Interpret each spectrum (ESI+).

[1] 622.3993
89.0596 3 C4H9O2+
103.0750 11 C5H11O2+ (*CCOCCOC)
131.0697 1 C6H11O3+
133.0870 9 C6H13O3+
147.1019 5 C7H15O3+ (*CCOCCOCCOC)
177.1125 4 C8H17O4+
191.1246 1
307.1516 3
323.1827 1
325.1965 2 C25H25+
335.1879 1 C19H27O5+
336.1826 2 C18H26NO5+
337.1060 1
337.1992 2 C19H29O5+
339.1845 1
351.1768 2
351.2148 1
353.1908 2
365.1927 1
605.3729 18 C27H57O14+ (NH3 lost)
606.3807 4
622.3998 100 precursor
ID: [M+NH4]+ of C27H56O14, probably COCCOCCOCCOCCOCCOCCOCCOCCOCCOCCOCCOCCOCCO. Likely class: Organooxygen compounds. It comes off at 3.3 min.
Possible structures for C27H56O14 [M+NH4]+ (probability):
COCCOCCOCCOCCOCCOCCOCCOCCOCCOCCOCCOCCOCCO 0.72
not listed 0.28

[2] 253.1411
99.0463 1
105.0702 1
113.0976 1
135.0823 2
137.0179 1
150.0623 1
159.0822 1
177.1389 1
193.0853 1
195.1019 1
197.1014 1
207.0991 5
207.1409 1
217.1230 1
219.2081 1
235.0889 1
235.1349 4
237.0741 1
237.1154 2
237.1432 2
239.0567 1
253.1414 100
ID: Tentative composition C12H22NaO4+. This scan alone may not settle the call. It comes off at 3.1 min.

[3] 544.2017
109.0279 2
133.0851 3
155.0689 2
181.0496 100 C9H9O4+
182.0552 5
185.0806 20 C9H13O4+
199.0610 11 C9H11O5+
233.0757 2
239.1478 3
283.1713 2
325.0924 6 C15H17O8+
337.1042 4
343.1029 19 C15H19O9+
344.1083 3
ID: Tentatively COc1cc(C(=O)OCC2OC(Oc3cc(OC)c(OC)c(OC)c3)C(O)C(O)C2O)cc(OC)c1O or a related isomer (C24H30O13, [M+NH4]+). Likely class: Tannins. It comes off at 3.4 min.
Possible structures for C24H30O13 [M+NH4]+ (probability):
COc1cc(C(=O)OCC2OC(Oc3cc(OC)c(OC)c(OC)c3)C(O)C(O)C2O)cc(OC)c1O 0.38
not listed 0.62

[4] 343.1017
97.0281 2
105.0323 2
127.0386 4
137.0584 2
163.0735 5
181.0498 100 C9H9O4+
182.0530 10
193.0471 3
199.0594 5 C9H11O5+
323.1807 2
325.0915 12 C15H17O8+ (H2O lost)
326.0961 3
341.1910 7
343.1022 11 precursor
ID: Likely formula C15H18O9 ([M+H]+, ion C15H19O9+). This scan alone may not settle the call. It comes off at 2.9 min.

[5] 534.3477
89.0592 2 C4H9O2+
103.0752 11 C5H11O2+
131.0699 1
133.0855 13 C6H13O3+
147.1026 9 C7H15O3+
175.0969 1
177.1114 5 C8H17O4+
181.0479 1
191.1295 2 C9H19O4+
209.1563 1
211.0972 2 C11H15O4+
221.1415 1
235.1583 1
291.1156 1
305.1360 2
307.1502 3
430.2798 1
473.2945 1
517.3200 32 C23H49O12+ (NH3 lost)
517.3862 1
518.3226 8
534.3475 100 precursor
ID: Tentatively COCCOCCOCCOCCOCCOCCOCCOCCOCCOCCOCCO (C23H48O12, [M+NH4]+). Likely class: Organooxygen compounds. It comes off at 3.2 min.
Possible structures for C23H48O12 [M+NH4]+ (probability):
COCCOCCOCCOCCOCCOCCOCCOCCOCCOCCOCCO 0.51
not listed 0.49

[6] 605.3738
89.0623 9
103.0753 56 C5H11O2+
133.0853 51 C6H13O3+
137.0575 8
147.1011 49 C7H15O3+
167.0699 9 C9H11O3+
175.1025 9
177.1122 40 C8H17O4+
178.1161 11
207.0999 16
221.1385 19 C10H21O5+
279.1378 31 C19H19O2+
293.1375 13 C16H21O5+
297.1497 56 C19H21O3+
307.1530 13 C17H23O5+
315.1569 10
321.1576 10
327.2000 11 C14H31O8+
331.1200 9
335.1831 25
603.2062 55
605.3751 100 precursor
ID: Tentatively COCCOCCOCCOCCOCCOCCOCCOCCOCCOCCOCCOCCOCCO (C27H56O14, [M+H]+). It comes off at 3.3 min.
Possible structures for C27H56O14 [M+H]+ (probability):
COCCOCCOCCOCCOCCOCCOCCOCCOCCOCCOCCOCCOCCO 0.68
not listed 0.32

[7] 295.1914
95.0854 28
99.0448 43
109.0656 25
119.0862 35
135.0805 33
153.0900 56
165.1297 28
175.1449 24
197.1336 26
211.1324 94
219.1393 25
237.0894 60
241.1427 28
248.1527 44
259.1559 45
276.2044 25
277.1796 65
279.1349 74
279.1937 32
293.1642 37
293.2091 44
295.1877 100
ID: Small ions: 119.0862 C9H11+, 109.0656 C7H9O+, 95.0854 C7H11+. It comes off at 3.5 min.

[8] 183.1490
100.0764 15 C5H10NO+ (C5H9N lost)
101.0819 3
123.0823 2
137.0925 2
155.0771 2
156.1391 100 C9H18NO+ (HCN lost)
157.1420 14
165.0927 2
167.1026 2
183.1489 91 precursor
ID: Likely formula C10H18N2O ([M+H]+, ion C10H19N2O+). This scan alone may not settle the call. It comes off at 3.3 min.

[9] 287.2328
127.1117 3
184.1696 100 C11H22NO+ (*CCCNC(=O)CCCCCCC)
185.1731 11
287.2339 19 precursor
ID: [M+H]+ of C15H30N2O3, probably carboxymethyl-dimethyl-[3-(octanoylamino)propyl]azanium, CCCCCCCC(=O)NCCC[N+](C)(C)CC(=O)[O-]. It comes off at 3.4 min.
Possible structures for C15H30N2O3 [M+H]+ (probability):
carboxymethyl-dimethyl-[3-(octanoylamino)propyl]azanium, CCCCCCCC(=O)NCCC[N+](C)(C)CC(=O)[O-] 0.82
not listed 0.18

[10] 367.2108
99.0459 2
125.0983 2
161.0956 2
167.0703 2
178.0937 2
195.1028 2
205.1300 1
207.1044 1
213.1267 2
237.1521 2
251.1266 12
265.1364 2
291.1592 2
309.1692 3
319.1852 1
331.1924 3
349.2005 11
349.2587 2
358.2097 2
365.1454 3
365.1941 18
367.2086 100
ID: Neutral losses: H2O to 349.2005, 2 H2O to 331.1924. Candidate ion formulas, none certain: C20H31O6+ 0.93. If right, neutral C20H30O6, [M+H]+. If C20H31O6+: assigned ions: 349.2005 C20H29O5+, 331.1924 C20H27O4+, 309.1692 C17H25O5+, 291.1592 C17H23O4+, 251.1266 C14H19O4+, 195.1028 C11H15O3+, 167.0703 C9H11O3+, 161.0956 C11H13O+. It comes off at 3.4 min.

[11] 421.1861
105.0335 13 C7H5O+ benzoyl
106.0349 5
133.0888 7
149.0594 100 C9H9O2+ (*CCOC(=O)c1ccccc1)
150.0625 11
163.0747 4 C10H11O2+
167.0715 6 C9H11O3+ (*OCCOC(=O)c1ccccc1)
180.9938 4
183.0632 6
211.0974 55 C11H15O4+
212.0984 8
217.0992 5
223.1325 5 C13H19O3+
231.1416 4
233.0773 18
291.1028 7 C19H15O3+
315.0865 6
330.1109 7
331.1123 11
383.1504 6
419.2123 5
421.1822 10 precursor
ID: [2M+H]+ of C11H14O4, probably 2-(2-Hydroxyethoxy)ethyl benzoate, O=C(OCCOCCO)c1ccccc1. Likely class: Benzene and substituted derivatives. Another ion of the same compound would help confirm this. It comes off at 3.4 min.

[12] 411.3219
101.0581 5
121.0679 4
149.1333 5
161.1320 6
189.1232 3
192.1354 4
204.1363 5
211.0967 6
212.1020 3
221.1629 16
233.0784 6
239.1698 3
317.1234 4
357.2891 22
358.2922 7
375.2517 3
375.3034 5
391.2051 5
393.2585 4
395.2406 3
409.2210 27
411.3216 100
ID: Neutral losses: 2 H2O to 375.3034, 3 H2O to 357.2891. Small ions: 149.1333 C11H17+. It comes off at 3.3 min.

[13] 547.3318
89.0609 15 C4H9O2+
133.0861 47 C6H13O3+
134.0898 4
175.0953 5
177.1116 24 C8H17O4+
178.1170 3
181.0477 3
221.1369 7
265.1640 3 C12H25O6+
267.1577 11 C15H23O4+
283.1743 5 C12H27O7+
305.1333 3
307.1520 11
309.1852 3
327.1966 6
371.2241 3
397.2423 3 C18H37O9+
459.2812 3 C20H43O11+ (C4H8O2 lost)
503.3088 7 C22H47O12+ (C2H4O lost)
529.3222 2 C24H49O12+ (H2O lost)
545.2006 14
547.3328 100 precursor
ID: Tentatively dodecaethylene glycol, OCCOCCOCCOCCOCCOCCOCCOCCOCCOCCOCCOCCO (C24H50O13, [M+H]+). Likely class: Organooxygen compounds. It comes off at 3.0 min.
Possible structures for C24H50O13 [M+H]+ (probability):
dodecaethylene glycol, OCCOCCOCCOCCOCCOCCOCCOCCOCCOCCOCCOCCO 0.67
not listed 0.33

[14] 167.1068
85.0668 5
87.0429 2
91.0504 3
95.0875 2
99.0434 4 C5H7O2+ (C5H8 lost)
99.0937 3
107.0864 21 C8H11+ (C2H4O2 lost)
109.0634 17
109.1038 2
121.0683 2
121.0986 4
123.0800 7 C8H11O+ (C2H4O lost)
125.0598 4 C7H9O2+ (C3H6 lost)
125.0970 8 C8H13O+ (C2H2O lost)
131.0857 5 C10H11+ (2 H2O lost)
134.0787 2
139.1126 12 C9H15O+ (CO lost)
149.0601 2
149.0948 11
151.0819 2
155.0500 4
167.1071 100 precursor
ID: Likely formula C10H14O2 ([M+H]+, ion C10H15O2+). It comes off at 3.2 min.
Possible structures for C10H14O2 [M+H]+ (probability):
4-acetyl-3,5-dimethylcyclohex-2-en-1-one, CC(=O)C1C(C)=CC(=O)CC1C 0.06
6-Oxocamphor, CC12C(=O)CC(CC1=O)C2(C)C 0.05
4-acetyl-3,4-dimethylcyclohex-2-en-1-one, CC(=O)C1(C)CCC(=O)C=C1C 0.04
2-butyl-3-ethenyl-2H-furan-5-one, C=CC1=CC(=O)OC1CCCC 0.03
not listed 0.82

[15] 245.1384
97.1011 6 C7H13+
107.0860 2 C8H11+
109.1007 3 C8H13+
125.0953 9 C8H13O+
130.1237 2
135.0761 1
153.0908 2 C9H13O2+ (C3H8O3 lost)
163.1110 1 C11H15O+ (CH6O4 lost)
171.1014 3 C9H15O3+ (C3H6O2 lost)
183.1020 7 C10H15O3+ (C2H6O2 lost)
184.1055 1
189.1118 19 C9H17O4+ (C3H4O lost)
190.1185 1
198.1864 3
208.1404 2
209.1259 2
209.1552 2
211.1334 2
227.1282 24 C12H19O4+ (H2O lost)
228.1296 2
228.1555 2
245.1382 100 precursor
ID: Composition C12H21O5+; not identified further. It comes off at 3.1 min.

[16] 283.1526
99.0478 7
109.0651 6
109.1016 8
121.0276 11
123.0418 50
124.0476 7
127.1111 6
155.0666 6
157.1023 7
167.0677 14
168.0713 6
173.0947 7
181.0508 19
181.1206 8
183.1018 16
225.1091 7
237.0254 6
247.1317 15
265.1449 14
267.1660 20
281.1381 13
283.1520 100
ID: Neutral losses: 2 H2O to 247.1317. Small ions: 157.1023 C12H13+, 109.1016 C8H13+. It comes off at 2.9 min.

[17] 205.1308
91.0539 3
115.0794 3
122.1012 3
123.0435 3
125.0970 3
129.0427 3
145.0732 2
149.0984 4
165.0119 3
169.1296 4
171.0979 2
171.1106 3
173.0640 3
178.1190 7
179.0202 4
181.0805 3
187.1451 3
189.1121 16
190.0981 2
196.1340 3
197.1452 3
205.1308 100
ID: Tentative composition C10H18N2NaO+. This scan alone may not settle the call. It comes off at 3.3 min.

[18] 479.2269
107.0489 100 C7H7O+
133.0664 15
137.0605 50 C8H9O2+
147.0807 11 C10H11O+
151.0762 13 C9H11O2+
161.0958 14 C11H13O+
175.0766 11 C11H11O2+
187.1138 34
188.1158 12
195.1230 12 C8H19O5+
199.0758 9 C13H11O2+
281.1539 58 C19H21O2+
282.1636 13 C19H22O2+•
285.1143 9 C17H17O4+
299.1644 22 C19H23O3+
309.1086 11
317.1772 22 C19H25O4+
331.1542 20 C19H23O5+
343.1558 9 C20H23O5+
367.1509 15
385.1686 13
435.2184 11
ID: Likely formula C25H34O9 ([M+H]+, ion C25H35O9+). It comes off at 3.3 min.
Possible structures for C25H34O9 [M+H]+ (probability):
OCC1OC(OC(CCc2ccc(O)cc2)CC(O)CCc2ccc(O)cc2)C(O)C(O)C1O 0.29
OCC1OC(OC(CCCCc2ccc(O)c(O)c2)CCc2ccc(O)cc2)C(O)C(O)C1O 0.06
OCC1OC(OC(CCc2ccc(O)cc2)C(O)CCCc2ccc(O)cc2)C(O)C(O)C1O 0.06
not listed 0.59

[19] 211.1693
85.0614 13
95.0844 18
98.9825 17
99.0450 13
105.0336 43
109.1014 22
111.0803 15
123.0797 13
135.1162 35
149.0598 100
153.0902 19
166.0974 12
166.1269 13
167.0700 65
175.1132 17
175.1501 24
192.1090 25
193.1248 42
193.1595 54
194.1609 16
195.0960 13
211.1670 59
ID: Composition C13H23O2+; not identified further. It comes off at 3.3 min.

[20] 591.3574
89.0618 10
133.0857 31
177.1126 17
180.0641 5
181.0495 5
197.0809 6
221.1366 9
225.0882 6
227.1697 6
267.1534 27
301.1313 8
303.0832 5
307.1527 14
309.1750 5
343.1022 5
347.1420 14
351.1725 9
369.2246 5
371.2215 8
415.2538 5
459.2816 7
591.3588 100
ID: Tentative composition C26H55O14+. This scan alone may not settle the call. It comes off at 3.1 min.

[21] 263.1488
97.1007 8 C7H13+
107.0862 4 C8H11+
113.0619 3
123.0790 2
125.0960 25 C8H13O+
127.0786 3
127.1115 3
143.0859 2
143.1026 2
153.0560 4
171.0999 7
189.1123 37 C9H17O4+ (C3H6O2 lost)
207.0964 2
209.1557 12
227.1279 81 C12H19O4+ (2 H2O lost)
227.1630 22
228.1300 10
228.1668 6
229.1479 3
245.1389 100 C12H21O5+ (H2O lost)
246.1408 7
247.1400 2
ID: A weak lead: MG 9:1;O2, C12H22O6, [M+H]+. It comes off at 3.1 min.

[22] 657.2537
181.0492 100 C9H9O4+
182.0519 10
199.0604 13 C9H11O5+
325.0923 9 C15H17O8+
343.1014 25 C15H19O9+
344.1038 6
ID: Tentative composition C34H41O13+. It comes off at 3.5 min.

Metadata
Source given for the study: Homo sapiens
Instrument: maXis
Preparation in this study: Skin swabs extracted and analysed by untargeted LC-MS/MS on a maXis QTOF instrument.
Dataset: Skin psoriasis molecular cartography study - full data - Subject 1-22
Keywords: Skin, Psoriasis
